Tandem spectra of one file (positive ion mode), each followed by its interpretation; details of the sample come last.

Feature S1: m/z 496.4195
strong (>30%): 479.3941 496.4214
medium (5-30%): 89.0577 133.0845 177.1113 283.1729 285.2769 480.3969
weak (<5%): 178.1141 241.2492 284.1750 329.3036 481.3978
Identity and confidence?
Tentatively 3,6,9,12,15,18-Hexaoxadotriacontan-1-ol, CCCCCCCCCCCCCCOCCOCCOCCOCCOCCOCCO or a related isomer (C26H54O7, [M+NH4]+). Likely class: Organooxygen compounds. Eluted at 455 s.
Chance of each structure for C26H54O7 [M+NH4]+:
3,6,9,12,15,18-Hexaoxadotriacontan-1-ol, CCCCCCCCCCCCCCOCCOCCOCCOCCOCCOCCO (0.65)
other (0.35)
Peak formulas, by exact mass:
496.4214: precursor
479.3941: C26H55O7+ loss of NH3
283.1729: C12H27O7+

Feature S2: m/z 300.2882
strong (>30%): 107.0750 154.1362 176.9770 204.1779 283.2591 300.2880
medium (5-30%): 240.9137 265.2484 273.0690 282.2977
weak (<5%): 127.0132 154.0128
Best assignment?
Composition C18H38NO2+; not identified further. A better scan would help confirm this. Eluted at 422 s.

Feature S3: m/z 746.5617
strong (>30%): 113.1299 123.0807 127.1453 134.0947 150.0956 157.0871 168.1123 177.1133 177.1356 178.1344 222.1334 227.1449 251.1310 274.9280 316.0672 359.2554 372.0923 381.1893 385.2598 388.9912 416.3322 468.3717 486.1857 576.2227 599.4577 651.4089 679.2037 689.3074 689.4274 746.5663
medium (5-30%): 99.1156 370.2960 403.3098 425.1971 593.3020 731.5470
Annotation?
Composition C37H80NO13+; not identified further. A better scan would help confirm this. Eluted at 423 s.

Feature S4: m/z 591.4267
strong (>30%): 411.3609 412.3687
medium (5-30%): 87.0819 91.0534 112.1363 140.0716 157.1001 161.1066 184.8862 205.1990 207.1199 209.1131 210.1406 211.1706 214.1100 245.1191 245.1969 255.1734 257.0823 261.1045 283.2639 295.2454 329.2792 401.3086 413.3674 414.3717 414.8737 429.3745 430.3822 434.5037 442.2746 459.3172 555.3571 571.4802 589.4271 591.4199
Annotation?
Tentative composition C35H59O7+. Eluted at 450 s.
Peak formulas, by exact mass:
591.4199: precursor
429.3745: C29H49O2+ loss of C6H10O5
411.3609: C29H47O+ loss of C6H12O6
283.2639: C18H35O2+
257.0823: C15H13O4+
255.1734: C18H23O+
245.1191: C15H17O3+
211.1706: C13H23O2+
157.1001: C12H13+
91.0534: C7H7+

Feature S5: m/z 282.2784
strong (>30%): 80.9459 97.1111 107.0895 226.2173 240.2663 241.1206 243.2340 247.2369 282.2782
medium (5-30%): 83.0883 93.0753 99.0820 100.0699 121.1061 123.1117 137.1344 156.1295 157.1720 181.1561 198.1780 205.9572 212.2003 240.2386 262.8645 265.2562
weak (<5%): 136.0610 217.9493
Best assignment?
Tentative composition C18H36NO+. Much of the strong signal is not assigned to this ion. Eluted at 448 s.

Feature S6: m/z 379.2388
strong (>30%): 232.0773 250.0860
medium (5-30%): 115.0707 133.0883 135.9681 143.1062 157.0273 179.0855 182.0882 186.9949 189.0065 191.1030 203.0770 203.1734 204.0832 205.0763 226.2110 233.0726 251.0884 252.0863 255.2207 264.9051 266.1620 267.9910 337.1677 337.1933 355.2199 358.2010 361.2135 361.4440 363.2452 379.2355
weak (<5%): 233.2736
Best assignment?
Composition C24H31N2O2+; not identified further. Eluted at 455 s.

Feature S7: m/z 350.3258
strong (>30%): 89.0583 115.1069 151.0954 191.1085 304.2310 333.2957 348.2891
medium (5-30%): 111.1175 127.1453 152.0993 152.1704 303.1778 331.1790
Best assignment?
Tentative composition C19H44NO4+. A better scan would help confirm this. Eluted at 432 s.

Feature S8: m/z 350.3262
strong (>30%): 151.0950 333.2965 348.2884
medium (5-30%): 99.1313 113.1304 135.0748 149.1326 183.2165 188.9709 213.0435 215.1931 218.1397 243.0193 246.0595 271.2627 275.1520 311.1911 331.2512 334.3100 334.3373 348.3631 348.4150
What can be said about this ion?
Likely 2-[2-(2-tridecoxyethoxy)ethoxy]ethanol, CCCCCCCCCCCCCOCCOCCOCCO or a close isomer (C19H40O4, [M+NH4]+). Much of the strong signal is not assigned to this ion. Eluted at 430 s.

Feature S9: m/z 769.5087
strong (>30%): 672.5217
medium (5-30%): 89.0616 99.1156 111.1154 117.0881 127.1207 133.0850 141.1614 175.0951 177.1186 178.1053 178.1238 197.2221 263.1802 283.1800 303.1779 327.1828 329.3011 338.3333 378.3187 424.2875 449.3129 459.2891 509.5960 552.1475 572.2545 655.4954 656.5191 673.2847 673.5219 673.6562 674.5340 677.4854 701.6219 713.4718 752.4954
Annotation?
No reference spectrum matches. No confident formula. By mass alone: 111.1154 C8H15+, 99.1156 C7H15+. Eluted at 441 s.

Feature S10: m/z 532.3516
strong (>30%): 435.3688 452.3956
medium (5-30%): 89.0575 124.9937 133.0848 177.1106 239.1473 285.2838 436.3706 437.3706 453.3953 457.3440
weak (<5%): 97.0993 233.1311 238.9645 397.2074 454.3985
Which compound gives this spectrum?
C24H54NO9S+; most likely C24H50O9S as [M+NH4]+. No structure assigned. Eluted at 434 s.

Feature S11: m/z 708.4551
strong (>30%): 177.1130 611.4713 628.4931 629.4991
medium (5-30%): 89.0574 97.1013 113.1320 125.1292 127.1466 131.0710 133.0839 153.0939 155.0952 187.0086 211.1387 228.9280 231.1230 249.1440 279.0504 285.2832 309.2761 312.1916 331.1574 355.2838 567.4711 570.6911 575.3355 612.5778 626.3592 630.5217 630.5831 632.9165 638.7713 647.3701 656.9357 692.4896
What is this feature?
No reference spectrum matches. No confident formula. By mass alone: 127.1466 C9H19+, 113.1320 C8H17+, 97.1013 C7H13+. Eluted at 439 s.

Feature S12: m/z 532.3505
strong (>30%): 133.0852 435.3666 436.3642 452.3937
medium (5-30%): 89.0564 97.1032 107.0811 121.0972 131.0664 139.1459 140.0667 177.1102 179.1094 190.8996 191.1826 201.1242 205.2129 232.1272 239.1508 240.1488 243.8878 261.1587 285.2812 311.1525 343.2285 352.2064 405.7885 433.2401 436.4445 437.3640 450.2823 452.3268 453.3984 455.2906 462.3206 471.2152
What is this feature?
Tentative composition C24H54NO9S+. A better scan would help confirm this. Eluted at 430 s.

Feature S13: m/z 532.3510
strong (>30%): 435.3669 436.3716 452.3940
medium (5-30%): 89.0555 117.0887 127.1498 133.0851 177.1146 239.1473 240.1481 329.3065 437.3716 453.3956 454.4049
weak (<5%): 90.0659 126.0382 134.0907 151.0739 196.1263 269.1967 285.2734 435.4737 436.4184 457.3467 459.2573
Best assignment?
C24H54NO9S+; most likely C24H50O9S as [M+NH4]+. No structure assigned. Eluted at 433 s.

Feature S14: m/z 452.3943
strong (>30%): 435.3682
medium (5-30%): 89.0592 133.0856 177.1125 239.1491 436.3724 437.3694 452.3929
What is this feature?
Tentatively CCCCCCCCCCCCCCOCCOCCOCCOCCOCCO or a related isomer (C24H50O6, [M+NH4]+). Likely class: Organooxygen compounds. Eluted at 456 s.
Chance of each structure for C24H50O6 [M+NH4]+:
CCCCCCCCCCCCCCOCCOCCOCCOCCOCCO (0.64)
other (0.36)
Peak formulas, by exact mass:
452.3929: precursor
435.3682: C24H51O6+ loss of NH3
239.1491: C10H23O6+

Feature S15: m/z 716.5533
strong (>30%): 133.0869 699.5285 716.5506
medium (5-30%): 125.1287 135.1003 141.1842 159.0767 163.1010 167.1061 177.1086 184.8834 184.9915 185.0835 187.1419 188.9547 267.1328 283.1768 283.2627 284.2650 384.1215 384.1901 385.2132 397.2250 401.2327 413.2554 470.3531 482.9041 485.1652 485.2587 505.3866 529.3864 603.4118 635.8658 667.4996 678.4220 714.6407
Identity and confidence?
Tentative composition C36H78NO12+. A better scan would help confirm this. Eluted at 451 s.

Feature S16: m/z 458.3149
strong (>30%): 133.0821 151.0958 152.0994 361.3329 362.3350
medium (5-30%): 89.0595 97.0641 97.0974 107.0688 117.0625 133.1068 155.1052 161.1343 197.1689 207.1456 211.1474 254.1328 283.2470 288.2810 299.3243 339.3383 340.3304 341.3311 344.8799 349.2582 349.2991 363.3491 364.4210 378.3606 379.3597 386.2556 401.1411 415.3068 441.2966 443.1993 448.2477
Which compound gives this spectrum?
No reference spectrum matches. No confident formula. Precursor loses HNCO to 415.3068. By mass alone: 107.0688 C4H11O3+, 89.0595 C4H9O2+. Possible markers: 89.0595 (polyethylene glycol unit). Eluted at 451 s.

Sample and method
Organism: Homo sapiens
Instrument: maXis
Study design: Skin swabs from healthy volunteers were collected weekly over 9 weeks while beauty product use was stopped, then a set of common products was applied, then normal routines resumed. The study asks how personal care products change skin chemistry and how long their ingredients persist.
Clinical group: healthy
Material: skin swab, Foot
Treatment: personal products resumed
Method: C18 positive ESI, maXis Q-TOF
Time: week 9
Project: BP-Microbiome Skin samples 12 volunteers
